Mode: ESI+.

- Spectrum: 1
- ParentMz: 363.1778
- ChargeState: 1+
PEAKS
- 363.1766 = 100 [C18H28NaO6+ precursor]
- 167.0701 = 31 [C9H11O3+ loss of C9H17NaO3]
- 107.0855 = 9 [C8H11+]
- 318.1094 = 7
- 79.0542 = 3 [C6H7+]
- 95.0855 = 3 [C7H11+]
- 81.0699 = 3 [C6H9+]
- 168.0737 = 3
- 93.0699 = 2 [C7H9+]
- 125.0961 = 2 [C8H13O+]
- 345.2052 = 2
- 109.1012 = 2 [C8H13+]
- 135.0798 = 2 [C9H11O+]
- 121.1010 = 2 [C9H13+]
- 333.1322 = 2
- 99.0441 = 2 [C5H7O2+]
- 109.0646 = 2 [C7H9O+]
- 123.0805 = 2 [C8H11O+]
- 119.0855 = 2 [C9H11+]
- 121.0649 = 2 [C8H9O+]
- 133.1011 = 2 [C10H13+]
- 313.1071 = 1
- 111.0804 = 1 [C7H11O+]
- 149.0958 = 1 [C10H13O+]
- 85.0647 = 1 [C5H9O+]
- 159.1160 = 1 [C12H15+]
- 83.0490 = 1 [C5H7O+]
- 97.0647 = 1 [C6H9O+]
Call: Ion formula probably C18H28NaO6+. This ion alone may not settle the call. Estimated probability 0.88. Eluted at 285 s.

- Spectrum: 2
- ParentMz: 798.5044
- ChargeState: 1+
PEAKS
- 89.0596 = 100 [C4H9O2+]
- 103.0753 = 94 [C5H11O2+]
- 59.0494 = 87 [C3H7O+]
- 133.0858 = 59 [C6H13O3+]
- 147.1014 = 35 [C7H15O3+]
- 177.1120 = 20 [C8H17O4+]
- 87.0440 = 20 [C4H7O2+]
- 117.0909 = 7 [C6H13O2+]
- 73.0648 = 7 [C4H9O+]
- 131.0702 = 5 [C6H11O3+]
- 798.5057 = 5 [C35H76NO18+ precursor]
- 457.1469 = 4
- 175.0963 = 3
- 107.0702 = 3
- 221.1380 = 3
Call: Ion C35H76NO18+, likely [M+NH4]+ of C35H72O18; structure open. Class: Organooxygen compounds. Estimated probability 0.89. Eluted at 229 s.
Candidates for C35H72O18 [M+NH4]+, with the chance of each: 48% COCCOCCOCCOCCOCCOCCOCCOCCOCCOCCOCCOCCOCCOCCOCCOCCOCCO; 4% COCCOCCOCCOCCOCC(COCCOCCOCCOCCOC)(COCCOCCOCCOCCOC)COCC(O)CO; 48% not listed

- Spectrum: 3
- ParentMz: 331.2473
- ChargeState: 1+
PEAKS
- 295.2255 = 100
- 189.1120 = 80 [C9H17O4+ loss of C9H18O]
- 149.0596 = 72 [C9H9O2+ loss of C9H26O3]
- 125.0960 = 71 [C8H13O+]
- 277.2161 = 65 [C18H29O2+ loss of 3 H2O]
- 312.2528 = 56
- 113.0960 = 55 [C7H13O+]
- 81.0698 = 44 [C6H9+]
- 121.1010 = 43 [C9H13+]
- 95.0855 = 41 [C7H11+]
- 107.0854 = 36 [C8H11+]
- 69.0700 = 35 [C5H9+]
- 143.0701 = 34 [C7H11O3+ loss of C11H24O2]
- 101.0596 = 33 [C5H9O2+]
- 111.0438 = 33 [C6H7O2+]
- 93.0696 = 32 [C7H9+]
- 85.1011 = 32 [C6H13+]
- 97.1011 = 30 [C7H13+]
- 139.1116 = 29 [C9H15O+ loss of C9H20O4]
- 147.0648 = 28 [C6H11O4+ loss of C12H24O]
- 149.1322 = 27 [C11H17+ loss of C7H18O5]
- 185.1170 = 26 [C10H17O3+ loss of C8H18O2]
- 129.0543 = 25 [C6H9O3+]
- 135.1166 = 25 [C10H15+ loss of C8H20O5]
- 147.1167 = 24 [C11H15+ loss of C7H20O5]
- 109.1011 = 24 [C8H13+]
- 83.0856 = 22 [C6H11+]
- 67.0542 = 21 [C5H7+]
Call: Ion formula probably C18H35O5+. Estimated probability 0.83. Eluted at 320 s.

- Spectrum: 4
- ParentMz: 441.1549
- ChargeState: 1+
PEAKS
- 352.1302 = 100 [C21H20O5+•]
- 125.0961 = 34 [C8H13O+]
- 151.0752 = 33 [C9H11O2+]
- 322.1193 = 31 [C20H18O4+•]
- 334.1199 = 27 [C21H18O4+•]
- 97.1011 = 26 [C7H13+]
- 405.1333 = 26 [C24H21O6+ loss of 2 H2O]
- 133.1012 = 22 [C10H13+]
- 55.0545 = 20 [C4H7+]
- 107.0854 = 20 [C8H11+]
- 83.0854 = 19 [C6H11+]
- 161.0959 = 19 [C11H13O+]
- 81.0699 = 18 [C6H9+]
- 95.0854 = 17 [C7H11+]
- 319.0959 = 17 [C20H15O4+ loss of C4H10O4]
- 93.0699 = 17 [C7H9+]
- 353.1333 = 16
- 321.1117 = 16 [C20H17O4+ loss of C4H8O4]
- 225.1106 = 15
- 303.1008 = 14 [C20H15O3+ loss of C4H10O5]
- 99.0439 = 14 [C5H7O2+]
- 337.1071 = 14 [C20H17O5+ loss of C4H8O3]
- 79.0542 = 13 [C6H7+]
- 291.1006 = 13 [C19H15O3+ loss of C5H10O5]
- 67.0543 = 12 [C5H7+]
- 323.1262 = 12
- 309.1115 = 12 [C19H17O4+ loss of C5H8O4]
- 393.1317 = 12 [C23H21O6+ loss of CH4O2]
Call: Ion formula probably C24H25O8+. Estimated probability 0.56. Eluted at 290 s.

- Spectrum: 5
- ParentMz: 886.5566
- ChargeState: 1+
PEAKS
- 89.0596 = 100 [C4H9O2+]
- 103.0753 = 100 [C5H11O2+]
- 133.0858 = 72 [C6H13O3+]
- 147.1014 = 38 [C7H15O3+]
- 177.1121 = 25 [C8H17O4+]
- 87.0440 = 23 [C4H7O2+]
- 886.5571 = 11 [C39H84NO20+ precursor]
- 117.0908 = 10 [C6H13O2+]
- 131.0702 = 8 [C6H11O3+]
- 73.0648 = 8 [C4H9O+]
- 81.0334 = 5 [C5H5O+]
- 869.5357 = 4
- 221.1392 = 4
- 175.0964 = 4
- 107.0704 = 4
- 73.0283 = 3
- 130.0864 = 3
Call: Ion C39H84NO20+, likely [M+NH4]+ of C39H80O20; structure open. Class: Organooxygen compounds. Estimated probability 0.89. Eluted at 236 s.
Candidates for C39H80O20 [M+NH4]+, with the chance of each: 49% COCCOCCOCCOCCOCCOCCOCCOCCOCCOCCOCCOCCOCCOCCOCCOCCOCCOCCOCCO; 51% not listed

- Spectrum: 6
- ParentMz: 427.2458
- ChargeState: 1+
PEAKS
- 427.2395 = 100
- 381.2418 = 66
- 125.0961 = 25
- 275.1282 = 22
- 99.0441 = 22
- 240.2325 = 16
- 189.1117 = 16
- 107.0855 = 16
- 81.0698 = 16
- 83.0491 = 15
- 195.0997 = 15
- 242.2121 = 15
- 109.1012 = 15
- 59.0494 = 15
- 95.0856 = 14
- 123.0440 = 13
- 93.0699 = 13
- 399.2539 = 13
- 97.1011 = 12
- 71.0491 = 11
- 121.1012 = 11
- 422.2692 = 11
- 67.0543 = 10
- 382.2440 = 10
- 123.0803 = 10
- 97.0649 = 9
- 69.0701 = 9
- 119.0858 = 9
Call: Low-mass fragments fit 125.0961 C8H13O+, 123.0803 C8H11O+, 123.0440 C7H7O2+, 121.1012 C9H13+, 119.0858 C9H11+, 109.1012 C8H13+, 107.0855 C8H11+, 99.0441 C5H7O2+, 97.1011 C7H13+, 97.0649 C6H9O+, 95.0856 C7H11+, 93.0699 C7H9+, 83.0491 C5H7O+, 81.0698 C6H9+, 71.0491 C4H7O+, 69.0701 C5H9+, 67.0543 C5H7+, 59.0494 C3H7O+. Eluted at 310 s.

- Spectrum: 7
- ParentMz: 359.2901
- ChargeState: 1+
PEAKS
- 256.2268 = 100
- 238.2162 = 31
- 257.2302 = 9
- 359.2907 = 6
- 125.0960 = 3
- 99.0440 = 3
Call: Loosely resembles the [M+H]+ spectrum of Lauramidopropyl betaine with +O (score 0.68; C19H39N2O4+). Formula candidates: C19H39N2O4+ 0.59. Top candidate: [M+H]+ of C19H38N2O4. Under C19H39N2O4+: main product ions: 256.2268 C15H30NO2+, 238.2162 C15H28NO+. Eluted at 235 s.

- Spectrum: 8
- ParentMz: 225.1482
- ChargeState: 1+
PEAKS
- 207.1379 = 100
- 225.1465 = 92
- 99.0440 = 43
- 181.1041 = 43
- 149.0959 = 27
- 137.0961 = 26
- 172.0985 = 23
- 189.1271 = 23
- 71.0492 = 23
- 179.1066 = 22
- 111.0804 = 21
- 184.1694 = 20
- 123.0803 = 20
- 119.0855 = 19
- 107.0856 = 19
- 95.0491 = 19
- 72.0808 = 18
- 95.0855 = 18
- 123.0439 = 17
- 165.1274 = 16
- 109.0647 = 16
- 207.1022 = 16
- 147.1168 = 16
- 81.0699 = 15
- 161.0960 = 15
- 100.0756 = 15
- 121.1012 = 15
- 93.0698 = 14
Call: Precursor loses H2O to 207.1379, 2 H2O to 189.1271, C2H6O to 179.1066, C2H4O2 to 165.1274. Low-mass fragments fit 165.1274 C11H17O+, 149.0959 C10H13O+, 147.1168 C11H15+, 137.0961 C9H13O+, 123.0803 C8H11O+, 123.0439 C7H7O2+, 121.1012 C9H13+, 119.0855 C9H11+, 111.0804 C7H11O+, 109.0647 C7H9O+, 107.0856 C8H11+, 99.0440 C5H7O2+, 95.0855 C7H11+, 95.0491 C6H7O+, 93.0698 C7H9+, 81.0699 C6H9+, 72.0808 C4H10N+, 71.0492 C4H7O+. Eluted at 216 s.

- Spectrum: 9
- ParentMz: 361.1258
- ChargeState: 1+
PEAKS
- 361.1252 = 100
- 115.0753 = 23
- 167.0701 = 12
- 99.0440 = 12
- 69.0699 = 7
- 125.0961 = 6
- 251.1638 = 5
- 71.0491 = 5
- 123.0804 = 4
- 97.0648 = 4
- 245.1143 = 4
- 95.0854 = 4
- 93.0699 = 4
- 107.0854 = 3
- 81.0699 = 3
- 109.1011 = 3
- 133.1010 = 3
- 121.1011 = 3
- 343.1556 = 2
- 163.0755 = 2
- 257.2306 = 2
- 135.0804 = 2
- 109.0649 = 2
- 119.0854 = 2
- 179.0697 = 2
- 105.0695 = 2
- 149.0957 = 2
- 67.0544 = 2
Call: Formula candidates: C17H22NaO7+ 0.27; C14H26KO8+ 0.10. Low-mass fragments fit 149.0957 C10H13O+, 135.0804 C9H11O+, 133.1010 C10H13+, 125.0961 C8H13O+, 123.0804 C8H11O+, 121.1011 C9H13+, 119.0854 C9H11+, 115.0753 C6H11O2+, 109.1011 C8H13+, 109.0649 C7H9O+, 107.0854 C8H11+, 105.0695 C8H9+, 99.0440 C5H7O2+, 97.0648 C6H9O+, 95.0854 C7H11+, 93.0699 C7H9+, 81.0699 C6H9+, 71.0491 C4H7O+, 69.0699 C5H9+, 67.0544 C5H7+. Eluted at 281 s.

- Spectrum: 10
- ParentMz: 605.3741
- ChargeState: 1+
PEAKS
- 89.0596 = 100 [C4H9O2+]
- 103.0753 = 99 [C5H11O2+]
- 59.0494 = 93 [C3H7O+]
- 133.0859 = 61 [C6H13O3+]
- 147.1015 = 32 [C7H15O3+]
- 87.0440 = 15 [C4H7O2+]
- 177.1121 = 14 [C8H17O4+]
- 117.0908 = 6 [C6H13O2+]
- 73.0647 = 6 [C4H9O+]
- 131.0700 = 4 [C6H11O3+]
- 107.0701 = 3
Call: Tentatively COCCOCCOCCOCCOCCOCCOCCOCCOCCOCCOCCOCCOCCO (C27H56O14, [M+H]+). Class: Organooxygen compounds. Estimated probability 0.59. Eluted at 214 s.
Candidates for C27H56O14 [M+H]+, with the chance of each: 59% COCCOCCOCCOCCOCCOCCOCCOCCOCCOCCOCCOCCOCCO; 41% not listed

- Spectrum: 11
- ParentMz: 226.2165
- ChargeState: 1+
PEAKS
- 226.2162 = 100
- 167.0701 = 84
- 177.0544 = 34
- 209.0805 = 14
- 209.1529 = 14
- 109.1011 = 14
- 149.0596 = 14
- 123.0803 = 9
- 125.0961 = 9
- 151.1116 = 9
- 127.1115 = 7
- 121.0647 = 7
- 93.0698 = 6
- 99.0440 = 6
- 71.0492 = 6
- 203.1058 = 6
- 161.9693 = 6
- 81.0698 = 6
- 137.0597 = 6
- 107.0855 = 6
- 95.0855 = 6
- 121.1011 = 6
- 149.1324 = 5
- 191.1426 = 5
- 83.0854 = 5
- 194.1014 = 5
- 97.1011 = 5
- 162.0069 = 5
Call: Ion formula C14H28NO+; adduct and structure open. This ion alone may not settle the call. Some main peaks are unassigned, so the spectrum may be mixed. Eluted at 266 s.

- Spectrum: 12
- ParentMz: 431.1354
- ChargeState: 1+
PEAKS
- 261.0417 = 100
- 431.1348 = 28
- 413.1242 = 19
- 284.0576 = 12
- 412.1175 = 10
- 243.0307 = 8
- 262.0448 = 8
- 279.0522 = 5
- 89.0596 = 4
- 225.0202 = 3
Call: Formula candidates: C23H19N4O5+ 0.14. Precursor loses H2O to 413.1242. Eluted at 208 s.

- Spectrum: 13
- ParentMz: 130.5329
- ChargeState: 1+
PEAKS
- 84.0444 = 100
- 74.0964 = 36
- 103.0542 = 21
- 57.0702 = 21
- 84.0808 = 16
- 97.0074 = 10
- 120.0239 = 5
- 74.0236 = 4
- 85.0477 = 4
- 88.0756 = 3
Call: Unassigned. Eluted at 308 s.

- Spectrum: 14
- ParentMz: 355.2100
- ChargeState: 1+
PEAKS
- 167.1066 = 100 [C10H15O2+ loss of C9H16O4]
- 107.0855 = 60 [C8H11+]
- 189.1121 = 16 [C9H17O4+ loss of C10H14O2]
- 149.0960 = 12 [C10H13O+]
- 125.0961 = 10 [C8H13O+]
- 121.1012 = 10 [C9H13+]
- 93.0698 = 6 [C7H9+]
- 97.1012 = 6 [C7H13+]
- 95.0855 = 6 [C7H11+]
- 355.2107 = 6 [C19H31O6+ precursor]
- 81.0699 = 6 [C6H9+]
- 240.2322 = 5
- 168.1102 = 5
- 109.1012 = 4 [C8H13+]
- 83.0855 = 3
- 67.0543 = 3
- 59.0606 = 3
Call: Ion C19H31O6+, likely [M+H]+ of C19H30O6; structure open. Estimated probability 0.88. Eluted at 309 s.

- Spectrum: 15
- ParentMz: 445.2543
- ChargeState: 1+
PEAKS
- 188.1432 = 100 [C13H18N+]
- 105.0698 = 35 [C8H9+]
- 445.2552 = 26 [C21H37N2O8+ precursor]
- 368.2064 = 14 [C19H30NO6+ loss of C2H7NO2]
- 59.0494 = 14 [C3H7O+]
- 189.1467 = 9
- 109.1010 = 8 [C8H13+]
- 125.0960 = 8 [C8H13O+]
- 93.0697 = 7 [C7H9+]
- 107.0855 = 7 [C8H11+]
- 99.0440 = 6 [C5H7O2+]
- 95.0856 = 6 [C7H11+]
- 81.0697 = 6 [C6H9+]
- 119.0855 = 5 [C9H11+]
- 161.1327 = 5 [C12H17+]
- 133.1012 = 5 [C10H13+]
- 147.1164 = 5 [C11H15+]
- 97.1010 = 4 [C7H13+]
- 143.0855 = 4
- 71.0491 = 4
- 123.0802 = 4
- 85.0648 = 4
- 121.1011 = 4
- 171.1163 = 3
- 189.1119 = 3
- 341.3244 = 3
- 55.0546 = 3
- 83.0854 = 3
Call: Ion C21H37N2O8+, likely [M+NH4]+ of C21H33NO8; structure open. This ion alone may not settle the call. Estimated probability 0.72. Eluted at 322 s.

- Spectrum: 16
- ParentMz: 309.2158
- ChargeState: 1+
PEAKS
- 59.0494 = 100 [C3H7O+]
- 309.2145 = 87 [C15H30N2NaO3+ precursor]
- 105.0335 = 41 [C7H5O+]
- 251.2092 = 39 [C13H28N2NaO+ loss of C2H2O2]
- 126.0525 = 35 [C4H9NNaO2+ loss of C11H21NO]
- 206.1514 = 30 [C11H21NNaO+ loss of C4H9NO2]
- 117.0909 = 28 [C6H13O2+ loss of C9H17N2NaO]
- 184.1695 = 23 [C11H22NO+ loss of C4H8NNaO2]
- 123.0803 = 17 [C8H11O+ loss of C7H19N2NaO2]
- 99.0440 = 15 [C5H7O2+]
- 85.0648 = 13 [C5H9O+]
- 121.1012 = 13 [C9H13+ loss of C6H17N2NaO3]
- 291.1956 = 12
- 107.0854 = 12 [C8H11+]
- 109.0648 = 11 [C7H9O+]
- 125.0960 = 11 [C8H13O+ loss of C7H17N2NaO2]
- 95.0855 = 11 [C7H11+]
- 245.0466 = 10
- 209.1535 = 9 [C13H21O2+ loss of C2H9N2NaO]
- 273.1847 = 9
- 133.1010 = 8 [C10H13+ loss of C5H17N2NaO3]
- 291.1600 = 8
- 173.1321 = 8 [C13H17+ loss of C2H13N2NaO3]
- 93.0699 = 8 [C7H9+]
- 163.1116 = 8 [C11H15O+ loss of C4H15N2NaO2]
- 57.0337 = 8 [C3H5O+]
- 81.0698 = 7 [C6H9+]
- 109.1012 = 7 [C8H13+]
Call: Ion formula probably C15H30N2NaO3+. This ion alone may not settle the call. Estimated probability 0.50. Eluted at 218 s.

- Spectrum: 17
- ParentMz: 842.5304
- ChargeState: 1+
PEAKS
- 89.0596 = 100 [C4H9O2+]
- 103.0753 = 92 [C5H11O2+]
- 59.0494 = 76 [C3H7O+]
- 133.0858 = 65 [C6H13O3+]
- 147.1013 = 39 [C7H15O3+]
- 177.1120 = 22 [C8H17O4+]
- 87.0440 = 21 [C4H7O2+]
- 140.0679 = 11
- 117.0909 = 9 [C6H13O2+]
- 842.5356 = 7 [C37H80NO19+ precursor]
- 73.0647 = 7 [C4H9O+]
- 81.0334 = 6 [C5H5O+]
- 131.0706 = 6 [C6H11O3+]
- 161.1170 = 4 [C8H17O3+]
- 825.5090 = 4
- 95.0491 = 4
- 83.0491 = 4
- 107.0702 = 3
- 73.0284 = 3
- 221.1376 = 3
Call: Ion C37H80NO19+, likely [M+NH4]+ of C37H76O19; structure open. Estimated probability 0.80. Eluted at 234 s.
Candidates for C37H76O19 [M+NH4]+, with the chance of each: 49% COCCOCCOCCOCCOCCOCCOCCOCCOCCOCCOCCOCCOCCOCCOCCOCCOCCOCCO; 51% not listed

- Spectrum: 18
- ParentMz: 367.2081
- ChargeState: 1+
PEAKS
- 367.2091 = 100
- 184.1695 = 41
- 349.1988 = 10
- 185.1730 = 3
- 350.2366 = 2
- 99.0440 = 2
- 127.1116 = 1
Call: Ion formula C18H32NaO6+; adduct and structure open. This scan alone may not settle the call. Eluted at 216 s.

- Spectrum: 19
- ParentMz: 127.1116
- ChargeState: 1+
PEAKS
- 109.1012 = 100 [C8H13+ loss of H2O]
- 69.0700 = 34 [C5H9+ loss of C3H6O]
- 83.0491 = 23 [C5H7O+ loss of C3H8]
- 81.0699 = 22 [C6H9+ loss of C2H6O]
- 67.0543 = 19 [C5H7+ loss of C3H8O]
- 71.0492 = 15 [C4H7O+ loss of C4H8]
- 82.0651 = 14
- 109.0284 = 13
- 127.1117 = 11 [C8H15O+ precursor]
- 85.0647 = 8 [C5H9O+ loss of C3H6]
- 100.0756 = 8
- 109.0647 = 7
- 110.1045 = 7
- 81.0335 = 7
- 85.0283 = 6
- 99.0441 = 4
- 57.0338 = 3
- 99.0805 = 3
- 110.0602 = 3
Call: Ion C8H15O+, likely [M+H]+ of C8H14O; structure open. Estimated probability 0.75. Eluted at 195 s.
Candidates for C8H14O [M+H]+, with the chance of each: 9% sulcatone, CC(=O)CCC=C(C)C; 5% 5-Methyl-5-hepten-2-one, CC=C(C)CCC(C)=O; 5% 4,5-dimethylhex-4-en-2-one, CC(=O)CC(C)=C(C)C; 3% 5-Octen-2-one, CCC=CCCC(C)=O; 78% not listed

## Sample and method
Source given for the study: built environment
Mass spectrometer: Q Exactive
Study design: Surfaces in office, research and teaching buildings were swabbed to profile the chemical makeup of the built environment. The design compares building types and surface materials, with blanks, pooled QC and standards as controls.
Sample: extract: 50% ethanol; setting: office building; method: C18 positive ESI Q Exactive Plus; material: metal surface swab; surface location: door_handle_labOrOffice
Study: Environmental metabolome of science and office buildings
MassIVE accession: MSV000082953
